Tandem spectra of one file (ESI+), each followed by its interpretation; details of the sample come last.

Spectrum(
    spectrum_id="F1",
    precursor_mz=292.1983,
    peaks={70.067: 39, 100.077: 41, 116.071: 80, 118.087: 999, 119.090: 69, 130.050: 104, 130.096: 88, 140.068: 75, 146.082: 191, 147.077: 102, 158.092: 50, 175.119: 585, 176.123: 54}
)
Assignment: Formula candidates: C11H26N5O4+ 0.45. By mass alone: 158.092 C6H12N3O2+, 147.077 C5H11N2O3+, 118.087 C5H12NO2+. Retention 0.2 min.

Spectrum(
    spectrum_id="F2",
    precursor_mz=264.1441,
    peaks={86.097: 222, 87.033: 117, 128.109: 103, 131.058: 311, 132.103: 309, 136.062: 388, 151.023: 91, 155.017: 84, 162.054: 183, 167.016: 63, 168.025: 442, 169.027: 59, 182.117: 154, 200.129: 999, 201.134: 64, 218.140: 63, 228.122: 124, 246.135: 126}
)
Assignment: Best ion formula, uncertain: C11H22NO6+. A better scan would help confirm this. Retention 0.4 min.
Peak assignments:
- 86.097 = C5H12N+ (loss of C6H10O6)
- 132.103 = C6H14NO2+ (loss of C5H8O4)
- 200.129 = C10H18NO3+ (loss of CH2O2 + H2O)
- 218.140 = C10H20NO4+ (loss of CH2O2)
- 246.135 = C11H20NO5+ (loss of H2O)

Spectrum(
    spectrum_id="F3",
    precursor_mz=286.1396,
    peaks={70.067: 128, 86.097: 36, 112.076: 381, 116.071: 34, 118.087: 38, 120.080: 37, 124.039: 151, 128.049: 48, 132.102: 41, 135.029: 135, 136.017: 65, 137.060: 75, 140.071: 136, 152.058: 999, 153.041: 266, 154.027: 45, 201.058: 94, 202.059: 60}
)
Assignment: Best ion formula, uncertain: C12H20N3O5+. This spectrum alone may not be enough to confirm it. Retention 0.4 min.

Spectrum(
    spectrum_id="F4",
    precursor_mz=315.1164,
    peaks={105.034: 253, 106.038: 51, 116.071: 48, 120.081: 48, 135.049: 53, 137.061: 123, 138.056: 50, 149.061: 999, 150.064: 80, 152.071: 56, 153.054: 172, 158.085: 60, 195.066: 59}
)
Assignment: Formula candidates: C11H20N2NaO7+ 0.23. By mass alone: 152.071 C8H10NO2+, 138.056 C7H8NO2+, 137.061 C8H9O2+. Retention 0.6 min.

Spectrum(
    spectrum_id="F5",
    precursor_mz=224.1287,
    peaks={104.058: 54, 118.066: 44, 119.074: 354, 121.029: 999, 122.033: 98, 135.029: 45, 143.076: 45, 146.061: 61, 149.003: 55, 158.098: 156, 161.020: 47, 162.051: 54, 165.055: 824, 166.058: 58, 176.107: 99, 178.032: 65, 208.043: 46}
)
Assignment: Ion C12H18NO3+, likely [M]+ of C12H18NO3; structure open. Retention 0.7 min.
Chance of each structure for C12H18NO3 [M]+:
- 4-Hydroxybenzoylcholine, C[N+](C)(C)CCOC(=O)c1ccc(O)cc1 0.25
- something else 0.75
Peak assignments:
- 118.066 = C8H8N+ (loss of C4H10O3)
- 119.074 = C8H9N+•
- 121.029 = C7H5O2+ (loss of C5H13NO)
- 146.061 = C9H8NO+ (loss of C3H10O2)
- 165.055 = C9H9O3+ (loss of C3H9N)
- 176.107 = C11H14NO+ (loss of CH4O2)

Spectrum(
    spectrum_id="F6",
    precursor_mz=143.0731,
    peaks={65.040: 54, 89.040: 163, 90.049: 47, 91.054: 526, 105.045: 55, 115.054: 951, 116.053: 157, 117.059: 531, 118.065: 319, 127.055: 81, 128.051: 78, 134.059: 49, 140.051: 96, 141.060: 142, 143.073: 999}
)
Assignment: By mass alone: 127.055 C10H7+, 115.054 C9H7+. Retention 0.9 min.

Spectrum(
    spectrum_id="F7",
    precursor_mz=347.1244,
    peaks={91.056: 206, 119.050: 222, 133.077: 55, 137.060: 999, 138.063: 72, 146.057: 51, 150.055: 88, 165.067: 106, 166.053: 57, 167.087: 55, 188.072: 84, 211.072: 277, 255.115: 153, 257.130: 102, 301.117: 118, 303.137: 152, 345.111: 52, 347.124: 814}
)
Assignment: [M+H]+ of C17H18N2O6; a weak lead is Miraxanthin V, O=C(O)C1=CC(=CC=NCCc2ccc(O)c(O)c2)CC(C(=O)O)N1 or something close to it. Class: Carboxylic acids and derivatives. Retention 0.9 min.
Chance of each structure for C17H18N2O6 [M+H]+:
- Miraxanthin V, O=C(O)C1=CC(=CC=NCCc2ccc(O)c(O)c2)CC(C(=O)O)N1 0.44
- something else 0.56
Peak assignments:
- 119.050 = C8H7O+
- 133.077 = C8H9N2+
- 137.060 = C8H9O2+
- 150.055 = C8H8NO2+ (loss of C9H11NO4)
- 165.067 = C8H9N2O2+ (loss of C9H10O4)
- 167.087 = C13H11+ (loss of C4H8N2O6)
- 188.072 = C11H10NO2+ (loss of C6H9NO4)
- 211.072 = C9H11N2O4+ (loss of C8H8O2)
- 255.115 = C15H15N2O2+ (loss of C2H4O4)
- 257.130 = C15H17N2O2+ (loss of C2H2O4)
- 347.124 = precursor

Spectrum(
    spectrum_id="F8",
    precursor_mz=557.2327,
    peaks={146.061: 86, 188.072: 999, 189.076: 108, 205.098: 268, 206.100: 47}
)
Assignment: Formula candidates: C29H37N2O7S+ 0.34. Retention 1.0 min.

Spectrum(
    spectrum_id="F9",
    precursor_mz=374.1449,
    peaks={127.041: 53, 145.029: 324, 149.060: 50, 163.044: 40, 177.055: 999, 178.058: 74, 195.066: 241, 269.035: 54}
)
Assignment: [M+NH4]+ of C16H20O9; a weak lead is COc1cc(C=CC(=O)O)ccc1OC1OC(CO)C(O)C(O)C1O or something close to it. Class: Organooxygen compounds. Retention 3.0 min.
Chance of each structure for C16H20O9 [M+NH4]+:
- COc1cc(C=CC(=O)O)ccc1OC1OC(CO)C(O)C(O)C1O 0.60
- Feruloyl Hexoside, COc1cc(C=CC(=O)OC2OC(CO)C(O)C(O)C2O)ccc1O 0.12
- something else 0.28
Peak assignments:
- 145.029 = C9H5O2+
- 149.060 = C9H9O2+
- 177.055 = C10H9O3+ (loss of C6H15NO6)
- 195.066 = C10H11O4+ (loss of C6H13NO5)

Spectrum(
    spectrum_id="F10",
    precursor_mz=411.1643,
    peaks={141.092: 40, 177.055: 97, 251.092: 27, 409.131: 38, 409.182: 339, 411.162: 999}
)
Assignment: Best ion formula, uncertain: C18H28NaO9+. A better scan would help confirm this. Retention 3.1 min.

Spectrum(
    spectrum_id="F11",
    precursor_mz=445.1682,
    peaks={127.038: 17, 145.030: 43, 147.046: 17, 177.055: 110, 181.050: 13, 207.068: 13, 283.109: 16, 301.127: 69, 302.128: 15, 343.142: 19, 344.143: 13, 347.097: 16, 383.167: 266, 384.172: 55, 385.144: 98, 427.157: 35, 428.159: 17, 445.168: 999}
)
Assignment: Formula candidates: C22H23F2N4O4+ 0.27. Retention 3.1 min.

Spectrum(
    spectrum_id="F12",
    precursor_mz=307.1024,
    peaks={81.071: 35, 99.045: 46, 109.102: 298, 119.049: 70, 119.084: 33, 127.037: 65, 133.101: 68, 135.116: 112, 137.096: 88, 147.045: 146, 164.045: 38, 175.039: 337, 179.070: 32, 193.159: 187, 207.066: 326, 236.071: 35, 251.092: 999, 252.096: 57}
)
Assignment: No confident match or formula. Retention 3.2 min.

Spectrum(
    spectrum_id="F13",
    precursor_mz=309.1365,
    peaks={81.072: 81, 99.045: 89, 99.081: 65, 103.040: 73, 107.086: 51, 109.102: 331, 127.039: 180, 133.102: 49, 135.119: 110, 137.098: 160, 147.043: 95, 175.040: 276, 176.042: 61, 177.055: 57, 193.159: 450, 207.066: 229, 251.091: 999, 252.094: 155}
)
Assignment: By mass alone: 109.102 C8H13+, 107.086 C8H11+, 103.040 C4H7O3+, 99.081 C6H11O+, 99.045 C5H7O2+. Retention 3.2 min.

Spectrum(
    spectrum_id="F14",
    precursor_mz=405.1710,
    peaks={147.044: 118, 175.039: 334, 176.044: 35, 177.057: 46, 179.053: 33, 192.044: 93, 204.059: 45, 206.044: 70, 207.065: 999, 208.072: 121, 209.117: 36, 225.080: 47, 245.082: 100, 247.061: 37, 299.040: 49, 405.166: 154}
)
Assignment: No annotation. Retention 3.2 min.

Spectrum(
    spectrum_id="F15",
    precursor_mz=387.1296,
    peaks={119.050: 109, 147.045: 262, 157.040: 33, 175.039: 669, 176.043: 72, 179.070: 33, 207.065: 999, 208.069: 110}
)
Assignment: Likely Sinapoylhexoside, COc1cc(C=CC(=O)OC2OC(CO)C(O)C(O)C2O)cc(OC)c1O or a close isomer (C17H22O10, [M+H]+). Class: Cinnamic acids and derivatives. Retention 3.4 min.
Chance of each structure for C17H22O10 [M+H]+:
- COc1cc(C=CC(=O)OCC2OC(O)C(O)C(O)C2O)cc(OC)c1O 0.11
- Sinapoylhexoside, COc1cc(C=CC(=O)OC2OC(CO)C(O)C(O)C2O)cc(OC)c1O 0.10
- something else 0.79
Peak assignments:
- 119.050 = C8H7O+
- 147.045 = C9H7O2+
- 175.039 = C10H7O3+
- 207.065 = C11H11O4+ (loss of C6H12O6)

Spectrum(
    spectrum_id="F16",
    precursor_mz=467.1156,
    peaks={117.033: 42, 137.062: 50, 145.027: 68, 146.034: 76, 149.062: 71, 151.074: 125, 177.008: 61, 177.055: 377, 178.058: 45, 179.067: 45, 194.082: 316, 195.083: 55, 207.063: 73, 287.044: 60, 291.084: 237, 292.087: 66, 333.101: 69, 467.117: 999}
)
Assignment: [M+Na]+ of C19H24O12; a weak lead is COc1cc(C=CC(=O)OCC(O)COC2OC(C(=O)O)C(O)C(O)C2O)ccc1O or something close to it. Class: Organooxygen compounds. Retention 3.4 min.
Chance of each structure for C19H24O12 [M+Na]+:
- COc1cc(C=CC(=O)OCC(O)COC2OC(C(=O)O)C(O)C(O)C2O)ccc1O 0.15
- COc1cc(C=CC(=O)OCC(CO)OC2OC(C(=O)O)C(O)C(O)C2O)ccc1O (in silico) 0.03
- something else 0.82
Peak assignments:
- 117.033 = C8H5O+
- 145.027 = C7H6NaO2+
- 146.034 = C7H7NaO2+•
- 151.074 = C7H12NaO2+
- 177.055 = C10H9O3+
- 207.063 = C9H12NaO4+
- 291.084 = C13H16NaO6+ (loss of C6H8O6)
- 467.117 = precursor

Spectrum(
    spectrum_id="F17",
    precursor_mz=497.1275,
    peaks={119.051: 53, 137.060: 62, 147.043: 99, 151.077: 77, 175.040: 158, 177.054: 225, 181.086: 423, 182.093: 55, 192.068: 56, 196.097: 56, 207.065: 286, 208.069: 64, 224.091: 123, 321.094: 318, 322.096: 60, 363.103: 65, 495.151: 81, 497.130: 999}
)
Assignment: Ion C20H26NaO13+, likely [M+Na]+ of C20H26O13; structure open. Retention 3.5 min.

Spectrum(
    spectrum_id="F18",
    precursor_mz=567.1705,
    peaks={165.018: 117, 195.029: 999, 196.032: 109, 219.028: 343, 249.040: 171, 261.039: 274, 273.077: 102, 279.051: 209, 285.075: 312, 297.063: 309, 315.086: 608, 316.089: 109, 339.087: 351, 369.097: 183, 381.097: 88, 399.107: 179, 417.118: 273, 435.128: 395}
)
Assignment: [M+H]+ of C26H30O14; a weak lead is O=C1CC(c2ccc(O)cc2)Oc2cc(O)c(C3OC(CO)C(O)C(O)C3OC3OCC(O)C(O)C3O)c(O)c21 or something close to it. Retention 3.5 min.
Peak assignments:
- 165.018 = C8H5O4+
- 195.029 = C9H7O5+
- 249.040 = C12H9O6+
- 261.039 = C13H9O6+
- 273.077 = C15H13O5+
- 279.051 = C13H11O7+
- 315.086 = C17H15O6+
- 339.087 = C19H15O6+
- 369.097 = C20H17O7+ (loss of C6H14O7)
- 417.118 = C21H21O9+ (loss of C5H10O5)
- 435.128 = C21H23O10+ (loss of C5H8O4)

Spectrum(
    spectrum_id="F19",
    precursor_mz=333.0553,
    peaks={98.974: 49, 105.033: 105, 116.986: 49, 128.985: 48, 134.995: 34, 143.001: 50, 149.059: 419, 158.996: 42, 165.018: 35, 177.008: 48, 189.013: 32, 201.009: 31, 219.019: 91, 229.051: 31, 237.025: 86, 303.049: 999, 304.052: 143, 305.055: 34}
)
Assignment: Reads as metal adduct ion. Retention 3.6 min.

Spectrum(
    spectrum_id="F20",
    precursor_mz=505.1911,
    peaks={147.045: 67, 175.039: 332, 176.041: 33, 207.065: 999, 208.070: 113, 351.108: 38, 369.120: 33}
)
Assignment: [M+H]+ of C22H32O13; a weak lead is COc1cc(C=CC(=O)OCC2OC(OCC(O)C(C)(O)CO)C(O)C(O)C2O)cc(OC)c1O or something close to it. Class: Fatty Acyls. Retention 3.6 min.
Chance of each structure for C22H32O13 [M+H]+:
- COc1cc(C=CC(=O)OCC2OC(OCC(O)C(C)(O)CO)C(O)C(O)C2O)cc(OC)c1O 0.25
- COc1cc(C=CC(=O)OCC2OC(OCC(C)(O)C(O)CO)C(O)C(O)C2O)cc(OC)c1O 0.10
- something else 0.65
Peak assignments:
- 147.045 = C9H7O2+
- 175.039 = C10H7O3+
- 207.065 = C11H11O4+

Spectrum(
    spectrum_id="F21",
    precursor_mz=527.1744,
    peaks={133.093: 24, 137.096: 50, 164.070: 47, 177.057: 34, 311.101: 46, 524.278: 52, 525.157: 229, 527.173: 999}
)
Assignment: Ion formula C22H32NaO13+; adduct and structure open. This ion alone may not settle the call. Retention 3.6 min.

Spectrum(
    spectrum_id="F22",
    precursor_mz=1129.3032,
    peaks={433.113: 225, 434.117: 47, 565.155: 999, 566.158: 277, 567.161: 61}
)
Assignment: Ion formula C52H57O28+; adduct and structure open. Much of the strong signal is not assigned to this ion. Retention 3.7 min.

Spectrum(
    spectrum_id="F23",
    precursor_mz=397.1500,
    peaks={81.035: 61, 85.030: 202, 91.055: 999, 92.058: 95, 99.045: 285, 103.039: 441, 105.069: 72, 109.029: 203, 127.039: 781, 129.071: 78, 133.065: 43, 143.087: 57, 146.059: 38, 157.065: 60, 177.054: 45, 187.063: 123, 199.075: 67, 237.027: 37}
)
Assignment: Ion formula C19H25O9+; adduct and structure open. Retention 3.8 min.
Chance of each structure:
- CC(O)(CC(=O)O)CC(=O)OCC1OC(OCc2ccccc2)C(O)C(O)C1O as [M+H-H2O]+ 0.30
- CC(=O)OCC1OC(OCc2ccccc2)C(O)C(OC(C)=O)C1OC(C)=O as [M+H]+ 0.12
- something else 0.58
Peak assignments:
- 85.030 = C4H5O2+
- 91.055 = C7H7+
- 99.045 = C5H7O2+
- 103.039 = C4H7O3+
- 109.029 = C6H5O2+
- 127.039 = C6H7O3+
- 129.071 = C10H9+
- 133.065 = C9H9O+
- 157.065 = C11H9O+
- 199.075 = C13H11O2+ (loss of C6H14O7)

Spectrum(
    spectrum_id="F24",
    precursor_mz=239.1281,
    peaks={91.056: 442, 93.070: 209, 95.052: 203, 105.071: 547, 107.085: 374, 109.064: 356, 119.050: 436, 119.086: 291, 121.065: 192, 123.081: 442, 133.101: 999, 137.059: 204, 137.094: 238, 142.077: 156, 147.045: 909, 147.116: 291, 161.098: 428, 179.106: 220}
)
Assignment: Ion C13H19O4+, likely [M+H]+ of C13H18O4; structure open. Retention 3.8 min.

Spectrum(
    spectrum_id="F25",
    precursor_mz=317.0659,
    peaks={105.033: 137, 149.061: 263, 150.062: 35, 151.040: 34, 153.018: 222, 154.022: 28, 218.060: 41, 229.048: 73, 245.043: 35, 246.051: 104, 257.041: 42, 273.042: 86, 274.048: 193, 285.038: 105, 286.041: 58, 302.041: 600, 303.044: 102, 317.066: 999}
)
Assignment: Best ion formula, uncertain: C16H13O7+. This spectrum alone may not be enough to confirm it. Retention 3.9 min.

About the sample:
Source given for the study: food metagenome
Mass spectrometer: maXis
Preparation in this study: Standard ethanol extraction of food; C18 reversed-phase UHPLC, Bruker maXis Impact, positive polarity LC-MS/MS.
Material: food
Food item: Greens with beets
Extract: ethanol
Method: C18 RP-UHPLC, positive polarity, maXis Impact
Data set: GFOP - Food - Plate9 complex
Keywords: Global FoodOmics, GFOP, food, complex, metabolome, microbiome
